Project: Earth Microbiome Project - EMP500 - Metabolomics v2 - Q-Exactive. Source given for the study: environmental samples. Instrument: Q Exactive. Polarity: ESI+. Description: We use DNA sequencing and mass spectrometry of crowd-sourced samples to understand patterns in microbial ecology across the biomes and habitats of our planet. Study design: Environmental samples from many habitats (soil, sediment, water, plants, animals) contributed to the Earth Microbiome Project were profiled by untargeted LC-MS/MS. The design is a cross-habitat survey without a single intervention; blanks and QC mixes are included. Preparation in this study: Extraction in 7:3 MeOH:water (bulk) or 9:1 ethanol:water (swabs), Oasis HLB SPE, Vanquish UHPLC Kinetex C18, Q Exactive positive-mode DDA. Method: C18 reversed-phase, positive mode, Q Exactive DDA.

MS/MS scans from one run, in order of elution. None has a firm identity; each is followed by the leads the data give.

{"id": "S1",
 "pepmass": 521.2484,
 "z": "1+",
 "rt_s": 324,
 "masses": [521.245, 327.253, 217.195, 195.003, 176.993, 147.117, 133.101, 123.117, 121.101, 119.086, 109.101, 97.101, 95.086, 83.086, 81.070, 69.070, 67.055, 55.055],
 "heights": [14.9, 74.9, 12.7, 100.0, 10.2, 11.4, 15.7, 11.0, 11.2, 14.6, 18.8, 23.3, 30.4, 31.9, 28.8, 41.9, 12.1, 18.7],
 "ann": ["C22H43NaO10P+ (precursor)", "C19H35O4+ (loss of C3H8NaO6P)", "C16H25+", "C3H9NaO6P+", "C3H7NaO5P+", "", "", "", "", "C9H11+", "C8H13+", "C7H13+", "C7H11+", "C6H11+", "C6H9+", "C5H9+", "C5H7+", "C4H7+"]}
Annotation: Ion C22H43NaO10P+, likely [M+Na]+ of C22H43O10P; structure open. This ion alone may not settle the call. (p = 0.70)

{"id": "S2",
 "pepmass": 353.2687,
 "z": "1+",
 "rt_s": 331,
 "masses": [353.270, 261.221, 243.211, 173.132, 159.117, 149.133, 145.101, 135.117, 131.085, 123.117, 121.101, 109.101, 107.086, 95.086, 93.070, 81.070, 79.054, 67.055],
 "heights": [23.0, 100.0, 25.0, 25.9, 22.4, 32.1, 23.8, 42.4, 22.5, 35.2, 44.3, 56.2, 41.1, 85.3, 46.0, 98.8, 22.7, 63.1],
 "ann": ["C21H37O4+ (precursor)", "C18H29O+ (loss of C3H8O3)", "C18H27+ (loss of C3H10O4)", "", "", "", "", "", "", "", "", "C8H13+", "C8H11+", "C7H11+", "C7H9+", "C6H9+", "C6H7+", "C5H7+"]}
Annotation: Tentatively the lipid MG 18:3 (C21H36O4, [M+H]+). (p = 0.57)

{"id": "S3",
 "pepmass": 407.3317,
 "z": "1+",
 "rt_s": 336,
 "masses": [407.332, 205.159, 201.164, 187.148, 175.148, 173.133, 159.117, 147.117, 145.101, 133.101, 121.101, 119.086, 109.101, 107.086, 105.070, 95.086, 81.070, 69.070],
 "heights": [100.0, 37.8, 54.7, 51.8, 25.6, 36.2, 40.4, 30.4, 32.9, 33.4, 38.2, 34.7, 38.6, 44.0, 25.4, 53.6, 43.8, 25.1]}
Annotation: Small ions: 119.086 C9H11+, 109.101 C8H13+, 107.086 C8H11+, 105.070 C8H9+, 95.086 C7H11+, 81.070 C6H9+, 69.070 C5H9+.

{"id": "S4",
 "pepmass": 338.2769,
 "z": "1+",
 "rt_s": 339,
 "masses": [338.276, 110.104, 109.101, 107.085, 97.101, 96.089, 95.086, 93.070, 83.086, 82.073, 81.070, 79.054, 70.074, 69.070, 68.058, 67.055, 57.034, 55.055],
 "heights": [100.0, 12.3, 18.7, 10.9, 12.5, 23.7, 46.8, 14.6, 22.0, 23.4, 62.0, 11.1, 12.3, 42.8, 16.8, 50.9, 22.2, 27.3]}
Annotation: Tentatively the lipid MG 18:2 (C21H38O4, [M+H-H2O]+). The selected precursor is its M+1 isotope peak. (p = 0.65)

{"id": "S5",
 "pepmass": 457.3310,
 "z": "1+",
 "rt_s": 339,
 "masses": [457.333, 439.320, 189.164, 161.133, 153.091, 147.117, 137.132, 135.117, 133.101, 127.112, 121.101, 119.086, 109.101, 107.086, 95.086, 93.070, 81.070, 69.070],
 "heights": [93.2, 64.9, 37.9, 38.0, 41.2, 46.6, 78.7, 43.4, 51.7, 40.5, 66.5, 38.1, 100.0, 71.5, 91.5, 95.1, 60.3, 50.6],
 "ann": ["C29H45O4+ (precursor)", "C29H43O3+ (loss of H2O)", "C14H21+", "", "C9H13O2+", "", "C10H17+", "", "", "C8H15O+", "", "C9H11+", "C8H13+", "C8H11+", "C7H11+", "C7H9+", "C6H9+", "C5H9+"]}
Annotation: Composition C29H45O4+; not identified further. This scan alone may not settle the call. (p = 0.95)

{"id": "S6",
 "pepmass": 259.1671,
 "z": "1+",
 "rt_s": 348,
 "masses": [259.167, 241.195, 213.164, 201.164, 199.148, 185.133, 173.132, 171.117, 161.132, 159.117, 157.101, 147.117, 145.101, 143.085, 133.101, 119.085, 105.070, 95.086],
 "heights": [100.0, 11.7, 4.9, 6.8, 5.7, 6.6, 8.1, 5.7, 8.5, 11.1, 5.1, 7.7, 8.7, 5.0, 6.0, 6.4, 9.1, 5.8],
 "ann": ["C15H24NaO2+ (precursor)", "", "", "C15H21+ (loss of H3NaO2)", "C15H19+ (loss of H5NaO2)", "C14H17+ (loss of CH7NaO2)", "", "C13H15+ (loss of C2H9NaO2)", "", "", "C12H13+ (loss of C3H11NaO2)", "", "", "", "", "C9H11+ (loss of C6H13NaO2)", "C8H9+ (loss of C7H15NaO2)", "C7H11+ (loss of C8H13NaO2)"]}
Annotation: Composition C15H24NaO2+; not identified further. (p = 0.92)

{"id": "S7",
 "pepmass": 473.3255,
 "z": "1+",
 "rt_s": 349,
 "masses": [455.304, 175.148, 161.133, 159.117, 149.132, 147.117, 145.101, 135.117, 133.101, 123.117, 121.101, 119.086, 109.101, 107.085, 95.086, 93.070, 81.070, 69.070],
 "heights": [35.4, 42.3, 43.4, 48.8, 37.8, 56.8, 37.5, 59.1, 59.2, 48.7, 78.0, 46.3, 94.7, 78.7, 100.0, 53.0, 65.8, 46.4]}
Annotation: Formula candidates: C29H45O5+ (96% of fragment height). Under C29H45O5+: peaks explained: 175.148 C13H19+, 119.086 C9H11+, 109.101 C8H13+, 107.085 C8H11+, 95.086 C7H11+, 93.070 C7H9+, 81.070 C6H9+, 69.070 C5H9+.

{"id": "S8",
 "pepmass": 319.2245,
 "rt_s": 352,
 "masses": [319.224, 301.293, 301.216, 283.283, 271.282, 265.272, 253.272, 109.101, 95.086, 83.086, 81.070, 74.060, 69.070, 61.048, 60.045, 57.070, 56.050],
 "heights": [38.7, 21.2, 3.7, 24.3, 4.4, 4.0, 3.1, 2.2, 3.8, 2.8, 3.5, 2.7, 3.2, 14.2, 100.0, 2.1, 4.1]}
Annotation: Tentative composition C18H32NaO3+. This scan alone may not settle the call. Some main peaks are unassigned, so the spectrum may be mixed.
